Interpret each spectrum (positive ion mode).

{"title": "F1", "pepmass": 529.2650, "m_z": [130.064,133.087,227.117,228.120,229.154,255.112,256.115,257.118,283.106,284.108], "ab": [5.5,3.9,78.0,11.9,11.6,100.0,16.8,2.4,22.3,4.6], "annotation": ["C9H8N+","","C14H15N2O+","","C11H21N2O3+","C15H15N2O2+","","","C16H15N2O3+",""]}
Annotation: Tentative composition C27H37N4O7+. This ion alone may not settle the call. Observed at 6.5 min.

{"title": "F2", "pepmass": 429.2492, "m_z": [120.079,130.065,144.081,147.079,157.074,158.083,159.090,170.087,171.091,172.093,184.040,198.109,199.089,210.127,227.152,228.151,270.178,284.173,298.174,306.215,316.162,317.171], "ab": [7.3,9.6,13.1,8.5,6.0,49.2,14.5,9.2,60.0,6.3,9.5,7.0,6.8,17.7,100.0,8.8,6.9,8.9,67.6,10.7,42.4,6.9], "annotation": ["","C9H8N+","C10H10N+","","","C10H10N2+•","C10H11N2+","","C11H11N2+","","C11H6NO2+","","","C15H16N+","C15H19N2+","","","C17H22N3O+ (C6H11NO3 lost)","C14H24N3O4+ (C9H9N lost)","C17H28N3O2+ (C6H5NO2 lost)","",""]}
Annotation: Likely formula C23H32N4O4 ([M+H]+, ion C23H33N4O4+). A better scan would help confirm this. Observed at 6.5 min.

{"title": "F3", "pepmass": 626.3281, "m_z": [116.070,133.085,177.110,178.058,183.148,184.152,206.055,211.143,212.147,229.154,244.127,245.114,273.134,274.136,301.128,302.133,326.206,327.212,398.181,399.187,623.030,624.031], "ab": [6.8,7.0,3.4,4.1,58.3,5.2,17.5,42.8,6.7,8.8,2.7,5.0,100.0,18.2,57.8,9.8,9.6,2.3,10.7,2.3,12.0,4.1], "annotation": ["C5H10NO2+","","","","C10H19N2O+","","C9H8N3O3+","C11H19N2O2+","","C11H21N2O3+","","","","","","","C16H28N3O4+","","C20H24N5O4+","","",""]}
Annotation: Likely formula C31H43N7O7 ([M+H]+, ion C31H44N7O7+). Observed at 6.5 min.

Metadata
Organism: Cutibacterium acnes
Acquired on: maXis
Preparation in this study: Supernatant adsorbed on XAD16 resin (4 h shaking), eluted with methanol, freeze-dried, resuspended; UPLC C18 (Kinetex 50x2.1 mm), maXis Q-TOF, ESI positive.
Material: culture supernatant XAD16 extract
Method: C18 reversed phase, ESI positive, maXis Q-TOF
Setting: anaerobic culture
Strain: KPA171202
Treatment: monoculture
Medium: BHI liquid medium
Data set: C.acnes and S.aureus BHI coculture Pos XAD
